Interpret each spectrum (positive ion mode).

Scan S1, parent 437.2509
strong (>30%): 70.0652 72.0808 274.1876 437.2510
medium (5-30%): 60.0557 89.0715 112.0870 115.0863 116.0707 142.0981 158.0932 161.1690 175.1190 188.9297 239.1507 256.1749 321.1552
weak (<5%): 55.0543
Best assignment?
Tentatively Val-Arg-Tyr, CC(C)C(N)C(=O)NC(CCCN=C(N)N)C(=O)NC(Cc1ccc(O)cc1)C(=O)O or a related isomer (C20H32N6O5, [M+H]+). Likely class: Polypeptides. Eluted at 2.1 min.
Candidates for C20H32N6O5 [M+H]+, with the chance of each: Val-Arg-Tyr, CC(C)C(N)C(=O)NC(CCCN=C(N)N)C(=O)NC(Cc1ccc(O)cc1)C(=O)O, p=0.29; other, p=0.71
Peak formulas, by exact mass: 55.0543 = C4H7+; 70.0652 = C4H8N+; 72.0808 = C4H10N+; 89.0715 = C3H9N2O+; 112.0870 = C5H10N3+; 115.0863 = C5H11N2O+; 116.0707 = C5H10NO2+; 142.0981 = C6H12N3O+; 158.0932 = C6H12N3O2+; 175.1190 = C6H15N4O2+; 239.1507 = C11H19N4O2+; 274.1876 = C11H24N5O3+; 321.1552 = C15H21N4O4+; 437.2510 = C20H33N6O5+ precursor

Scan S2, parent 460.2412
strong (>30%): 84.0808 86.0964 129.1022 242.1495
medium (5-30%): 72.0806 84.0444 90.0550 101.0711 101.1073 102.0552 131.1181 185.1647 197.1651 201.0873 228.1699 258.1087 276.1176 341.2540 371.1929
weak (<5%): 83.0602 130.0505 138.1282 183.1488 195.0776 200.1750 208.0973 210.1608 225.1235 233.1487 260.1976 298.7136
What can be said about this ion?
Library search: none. Candidate ion formulas, none certain: C19H34N5O8+ 0.10. Low-mass fragments fit 131.1181 C6H15N2O+, 129.1022 C6H13N2O+, 102.0552 C4H8NO2+, 101.1073 C5H13N2+, 101.0711 C4H9N2O+, 90.0550 C3H8NO2+, 86.0964 C5H12N+, 84.0808 C5H10N+, 84.0444 C4H6NO+, 72.0806 C4H10N+. Often a marker: 86.0964 (leucine or isoleucine immonium), 84.0808 (lysine or pipecolate immonium), 84.0444 (glutamate or glutamine fragment); isomers are possible. Eluted at 2.1 min.

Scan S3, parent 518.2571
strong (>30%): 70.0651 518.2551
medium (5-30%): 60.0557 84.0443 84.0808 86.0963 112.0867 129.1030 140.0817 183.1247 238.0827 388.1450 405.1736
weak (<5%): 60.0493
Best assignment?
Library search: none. No confident formula. Low-mass fragments fit 140.0817 C6H10N3O+, 112.0867 C5H10N3+, 86.0963 C5H12N+, 84.0808 C5H10N+, 84.0443 C4H6NO+, 70.0651 C4H8N+. Often a marker: 70.0651 (proline immonium); isomers are possible. Eluted at 2.1 min.

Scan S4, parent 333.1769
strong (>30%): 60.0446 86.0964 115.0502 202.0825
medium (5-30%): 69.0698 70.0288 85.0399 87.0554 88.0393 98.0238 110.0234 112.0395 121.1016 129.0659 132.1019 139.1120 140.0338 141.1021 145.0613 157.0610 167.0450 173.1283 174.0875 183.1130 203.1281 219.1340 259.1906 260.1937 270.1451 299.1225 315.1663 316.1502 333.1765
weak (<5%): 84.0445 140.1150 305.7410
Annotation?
Tentatively Ser-Asn-Ile, CCC(C)C(NC(=O)C(CC(N)=O)NC(=O)C(N)CO)C(=O)O or a related isomer (C13H24N4O6, [M+H]+). Eluted at 2.2 min.
Candidates for C13H24N4O6 [M+H]+, with the chance of each: Ser-Asn-Ile, CCC(C)C(NC(=O)C(CC(N)=O)NC(=O)C(N)CO)C(=O)O, p=0.18; Ser-Asn-Leu, CC(C)CC(NC(=O)C(CC(N)=O)NC(=O)C(N)CO)C(=O)O, p=0.04; other, p=0.78
Peak formulas, by exact mass: 60.0446 = C2H6NO+; 69.0698 = C5H9+; 70.0288 = C3H4NO+; 84.0445 = C4H6NO+; 85.0399 = C3H5N2O+; 86.0964 = C5H12N+; 87.0554 = C3H7N2O+; 88.0393 = C3H6NO2+; 98.0238 = C4H4NO2+; 110.0234 = C5H4NO2+; 112.0395 = C5H6NO2+; 115.0502 = C4H7N2O2+; 121.1016 = C9H13+; 129.0659 = C5H9N2O2+; 132.1019 = C6H14NO2+; 139.1120 = C9H15O+; 140.0338 = C6H6NO3+; 141.1021 = C7H13N2O+; 145.0613 = C5H9N2O3+; 157.0610 = C6H9N2O3+; 167.0450 = C7H7N2O3+; 173.1283 = C8H17N2O2+; 174.0875 = C6H12N3O3+; 183.1130 = C9H15N2O2+; 202.0825 = C7H12N3O4+; 203.1281 = C10H19O4+; 219.1340 = C9H19N2O4+; 270.1451 = C12H20N3O4+; 315.1663 = C13H23N4O5+; 316.1502 = C13H22N3O6+; 333.1765 = C13H25N4O6+ precursor

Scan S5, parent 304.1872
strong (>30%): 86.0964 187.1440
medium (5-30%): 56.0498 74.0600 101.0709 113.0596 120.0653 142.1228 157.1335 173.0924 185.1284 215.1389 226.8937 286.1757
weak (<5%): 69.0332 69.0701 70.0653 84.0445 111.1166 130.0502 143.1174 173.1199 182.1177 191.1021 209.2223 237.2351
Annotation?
C13H26N3O5+; most likely C13H25N3O5 as [M+H]+. No structure assigned. Eluted at 2.2 min.
Candidates for C13H25N3O5 [M+H]+, with the chance of each: Ile-Ala-Thr, CCC(C)C(N)C(=O)NC(C)C(=O)NC(C(=O)O)C(C)O, p=0.23; Ile-Thr-Ala, CCC(C)C(N)C(=O)NC(C(=O)NC(C)C(=O)O)C(C)O, p=0.04; other, p=0.73
Peak formulas, by exact mass: 56.0498 = C3H6N+; 69.0701 = C5H9+; 70.0653 = C4H8N+; 74.0600 = C3H8NO+; 86.0964 = C5H12N+; 101.0709 = C4H9N2O+; 113.0596 = C6H9O2+; 120.0653 = C4H10NO3+; 142.1228 = C8H16NO+; 157.1335 = C8H17N2O+; 173.0924 = C7H13N2O3+; 185.1284 = C9H17N2O2+; 187.1440 = C9H19N2O2+; 191.1021 = C7H15N2O4+; 215.1389 = C10H19N2O3+; 286.1757 = C13H24N3O4+

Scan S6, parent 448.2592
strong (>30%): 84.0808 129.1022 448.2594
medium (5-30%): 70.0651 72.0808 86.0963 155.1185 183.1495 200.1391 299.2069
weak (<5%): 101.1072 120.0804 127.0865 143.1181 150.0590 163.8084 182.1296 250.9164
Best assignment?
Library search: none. Candidate ion formulas, none certain: C27H34N3O3+ 0.36. Low-mass fragments fit 129.1022 C6H13N2O+, 86.0963 C5H12N+, 84.0808 C5H10N+, 72.0808 C4H10N+, 70.0651 C4H8N+. Often a marker: 84.0808 (lysine or pipecolate immonium), 70.0651 (proline immonium); isomers are possible. Eluted at 2.2 min.

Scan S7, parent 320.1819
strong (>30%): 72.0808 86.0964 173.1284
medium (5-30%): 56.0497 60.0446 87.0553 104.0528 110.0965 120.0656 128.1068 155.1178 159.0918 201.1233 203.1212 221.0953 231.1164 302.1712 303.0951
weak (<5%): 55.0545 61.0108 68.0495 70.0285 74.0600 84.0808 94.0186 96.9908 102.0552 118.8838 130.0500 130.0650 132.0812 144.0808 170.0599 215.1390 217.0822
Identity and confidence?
C13H26N3O6+; most likely C13H25N3O6 as [M+H]+. No structure assigned. Eluted at 2.2 min.
Candidates for C13H25N3O6 [M+H]+, with the chance of each: Ser-Ile-Thr, CCC(C)C(NC(=O)C(N)CO)C(=O)NC(C(=O)O)C(C)O, p=0.30; Ser-Leu-Thr, CC(C)CC(NC(=O)C(N)CO)C(=O)NC(C(=O)O)C(C)O, p=0.07; other, p=0.63
Peak formulas, by exact mass: 56.0497 = C3H6N+; 60.0446 = C2H6NO+; 72.0808 = C4H10N+; 74.0600 = C3H8NO+; 86.0964 = C5H12N+; 87.0553 = C3H7N2O+; 110.0965 = C7H12N+; 120.0656 = C4H10NO3+; 128.1068 = C7H14NO+; 155.1178 = C8H15N2O+; 159.0918 = C10H11N2+; 173.1284 = C8H17N2O2+; 201.1233 = C9H17N2O3+; 302.1712 = C13H24N3O5+

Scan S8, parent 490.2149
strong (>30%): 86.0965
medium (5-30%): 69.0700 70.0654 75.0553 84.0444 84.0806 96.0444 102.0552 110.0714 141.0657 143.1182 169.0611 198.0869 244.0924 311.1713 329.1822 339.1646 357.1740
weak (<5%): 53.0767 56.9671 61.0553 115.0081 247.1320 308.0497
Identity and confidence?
Ion formula probably C19H32N5O10+. This ion alone may not settle the call. Eluted at 2.2 min.
Peak formulas, by exact mass: 69.0700 = C5H9+; 70.0654 = C4H8N+; 75.0553 = C2H7N2O+; 84.0444 = C4H6NO+; 84.0806 = C5H10N+; 86.0965 = C5H12N+; 96.0444 = C5H6NO+; 102.0552 = C4H8NO2+; 110.0714 = C5H8N3+; 141.0657 = C6H9N2O2+; 143.1182 = C7H15N2O+; 169.0611 = C7H9N2O3+; 198.0869 = C8H12N3O3+; 244.0924 = C9H14N3O5+; 311.1713 = C14H23N4O4+; 329.1822 = C14H25N4O5+; 339.1646 = C14H27O9+

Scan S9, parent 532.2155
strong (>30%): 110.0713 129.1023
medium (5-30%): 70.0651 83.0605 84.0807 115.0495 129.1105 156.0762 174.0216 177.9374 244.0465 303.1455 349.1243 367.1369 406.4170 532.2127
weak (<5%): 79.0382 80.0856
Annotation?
C23H30N7O8+; most likely C23H29N7O8 as [M+H]+. No structure assigned. A better scan would help confirm this. Eluted at 2.2 min.
Candidates for C23H29N7O8 [M+H]+, with the chance of each: NC(=O)CC(NC(=O)C(CC(=O)O)NC(=O)C(N)Cc1cnc[nH]1)C(=O)NC(Cc1ccccc1)C(=O)O (in silico), p=0.13; other, p=0.87
Peak formulas, by exact mass: 70.0651 = C4H8N+; 79.0382 = C2H7O3+; 83.0605 = C4H7N2+; 84.0807 = C5H10N+; 110.0713 = C5H8N3+; 115.0495 = C4H7N2O2+; 129.1023 = C6H13N2O+; 156.0762 = C6H10N3O2+; 244.0465 = C10H6N5O3+; 303.1455 = C15H19N4O3+; 367.1369 = C14H19N6O6+; 532.2127 = C23H30N7O8+ precursor

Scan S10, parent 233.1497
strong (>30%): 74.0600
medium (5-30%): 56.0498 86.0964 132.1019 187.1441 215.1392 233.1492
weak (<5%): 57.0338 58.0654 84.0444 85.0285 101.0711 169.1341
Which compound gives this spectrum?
C10H21N2O4+; most likely C10H20N2O4 as [M+H]+. No structure assigned. Eluted at 2.3 min.
Candidates for C10H20N2O4 [M+H]+, with the chance of each: Threonylleucine, CC(C)CC(NC(=O)C(N)C(C)O)C(=O)O, p=0.30; Thr-Ile, CCC(C)C(NC(=O)C(N)C(C)O)C(=O)O, p=0.10; other, p=0.60
Peak formulas, by exact mass: 56.0498 = C3H6N+; 74.0600 = C3H8NO+; 86.0964 = C5H12N+; 132.1019 = C6H14NO2+; 187.1441 = C9H19N2O2+; 215.1392 = C10H19N2O3+; 233.1492 = C10H21N2O4+ precursor

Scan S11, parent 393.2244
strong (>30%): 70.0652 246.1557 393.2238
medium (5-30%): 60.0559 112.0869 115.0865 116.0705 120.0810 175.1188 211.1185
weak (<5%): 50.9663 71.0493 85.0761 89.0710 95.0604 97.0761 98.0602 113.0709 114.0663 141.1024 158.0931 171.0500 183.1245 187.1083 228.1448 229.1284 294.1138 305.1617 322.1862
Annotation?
Tentatively Ala-Arg-Phe, CC(N)C(=O)NC(CCCN=C(N)N)C(=O)NC(Cc1ccccc1)C(=O)O or a related isomer (C18H28N6O4, [M+H]+). Eluted at 2.3 min.
Candidates for C18H28N6O4 [M+H]+, with the chance of each: Ala-Arg-Phe, CC(N)C(=O)NC(CCCN=C(N)N)C(=O)NC(Cc1ccccc1)C(=O)O, p=0.67; other, p=0.33
Peak formulas, by exact mass: 70.0652 = C4H8N+; 71.0493 = C4H7O+; 85.0761 = C4H9N2+; 89.0710 = C3H9N2O+; 95.0604 = C5H7N2+; 97.0761 = C5H9N2+; 98.0602 = C5H8NO+; 112.0869 = C5H10N3+; 113.0709 = C5H9N2O+; 114.0663 = C4H8N3O+; 115.0865 = C5H11N2O+; 116.0705 = C5H10NO2+; 120.0810 = C8H10N+; 141.1024 = C7H13N2O+; 158.0931 = C6H12N3O2+; 175.1188 = C6H15N4O2+; 183.1245 = C8H15N4O+; 187.1083 = C8H15N2O3+; 211.1185 = C9H15N4O2+; 228.1448 = C9H18N5O2+; 246.1557 = C9H20N5O3+; 305.1617 = C15H21N4O3+; 393.2238 = C18H29N6O4+ precursor

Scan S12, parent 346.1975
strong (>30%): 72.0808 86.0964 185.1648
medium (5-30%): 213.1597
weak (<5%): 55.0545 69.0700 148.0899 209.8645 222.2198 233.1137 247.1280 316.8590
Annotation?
C15H28N3O6+; most likely C15H27N3O6 as [M+H]+. No structure assigned. Eluted at 2.3 min.
Candidates for C15H27N3O6 [M+H]+, with the chance of each: Leu-Val-Asp, CC(C)CC(N)C(=O)NC(C(=O)NC(CC(=O)O)C(=O)O)C(C)C, p=0.30; Ile-Val-Asp, CCC(C)C(N)C(=O)NC(C(=O)NC(CC(=O)O)C(=O)O)C(C)C, p=0.10; other, p=0.60
Peak formulas, by exact mass: 72.0808 = C4H10N+; 86.0964 = C5H12N+; 185.1648 = C10H21N2O+; 213.1597 = C11H21N2O2+; 233.1137 = C9H17N2O5+; 247.1280 = C10H19N2O5+

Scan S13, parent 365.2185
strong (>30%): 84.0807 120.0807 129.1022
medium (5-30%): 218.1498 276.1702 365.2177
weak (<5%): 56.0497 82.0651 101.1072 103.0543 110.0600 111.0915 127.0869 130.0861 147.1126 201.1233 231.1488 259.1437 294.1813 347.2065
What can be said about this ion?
Tentatively Lys-Ala-Phe, CC(NC(=O)C(N)CCCCN)C(=O)NC(Cc1ccccc1)C(=O)O or a related isomer (C18H28N4O4, [M+H]+). Eluted at 2.3 min.
Candidates for C18H28N4O4 [M+H]+, with the chance of each: Lys-Ala-Phe, CC(NC(=O)C(N)CCCCN)C(=O)NC(Cc1ccccc1)C(=O)O, p=0.63; other, p=0.37
Peak formulas, by exact mass: 84.0807 = C5H10N+; 120.0807 = C8H10N+; 129.1022 = C6H13N2O+; 218.1498 = C9H20N3O3+; 276.1702 = C15H22N3O2+; 365.2177 = C18H29N4O4+ precursor

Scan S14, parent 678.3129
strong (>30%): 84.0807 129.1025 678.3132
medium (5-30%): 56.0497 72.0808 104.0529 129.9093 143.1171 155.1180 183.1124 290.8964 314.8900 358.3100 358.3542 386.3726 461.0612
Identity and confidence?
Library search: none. No confident formula. Low-mass fragments fit 155.1180 C8H15N2O+, 129.1025 C6H13N2O+, 84.0807 C5H10N+, 72.0808 C4H10N+, 56.0497 C3H6N+. Often a marker: 84.0807 (lysine or pipecolate immonium); isomers are possible. Eluted at 2.4 min.

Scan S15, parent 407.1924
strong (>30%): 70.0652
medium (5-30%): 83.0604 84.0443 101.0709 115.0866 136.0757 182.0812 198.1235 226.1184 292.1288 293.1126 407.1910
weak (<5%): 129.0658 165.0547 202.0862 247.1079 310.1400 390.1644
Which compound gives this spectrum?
Likely Pro-Gln-Tyr, NC(=O)CCC(NC(=O)C1CCCN1)C(=O)NC(Cc1ccc(O)cc1)C(=O)O or a close isomer (C19H26N4O6, [M+H]+). Likely class: Polypeptides. Eluted at 2.4 min.
Candidates for C19H26N4O6 [M+H]+, with the chance of each: Pro-Gln-Tyr, NC(=O)CCC(NC(=O)C1CCCN1)C(=O)NC(Cc1ccc(O)cc1)C(=O)O, p=0.75; other, p=0.25
Peak formulas, by exact mass: 70.0652 = C4H8N+; 83.0604 = C4H7N2+; 84.0443 = C4H6NO+; 101.0709 = C4H9N2O+; 115.0866 = C5H11N2O+; 136.0757 = C8H10NO+; 182.0812 = C9H12NO3+; 198.1235 = C9H16N3O2+; 226.1184 = C10H16N3O3+; 247.1079 = C13H15N2O3+; 292.1288 = C14H18N3O4+; 293.1126 = C14H17N2O5+; 407.1910 = C19H27N4O6+ precursor

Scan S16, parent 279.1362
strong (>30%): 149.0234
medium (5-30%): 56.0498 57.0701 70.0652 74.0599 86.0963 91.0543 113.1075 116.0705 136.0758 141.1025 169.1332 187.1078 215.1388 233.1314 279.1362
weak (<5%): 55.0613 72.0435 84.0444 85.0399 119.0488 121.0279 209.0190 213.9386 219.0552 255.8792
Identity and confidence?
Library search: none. No confident formula. Low-mass fragments fit 169.1332 C9H17N2O+, 141.1025 C7H13N2O+, 116.0705 C5H10NO2+, 113.1075 C6H13N2+, 91.0543 C7H7+, 86.0963 C5H12N+, 74.0599 C3H8NO+, 70.0652 C4H8N+, 57.0701 C4H9+, 56.0498 C3H6N+. Eluted at 2.4 min.

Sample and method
Source: Homo sapiens
Acquired on: Q Exactive
Run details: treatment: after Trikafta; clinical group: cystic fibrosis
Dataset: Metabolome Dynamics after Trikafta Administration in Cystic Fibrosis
Tags: Cystic fibrosis, TRIKAFTA
Repository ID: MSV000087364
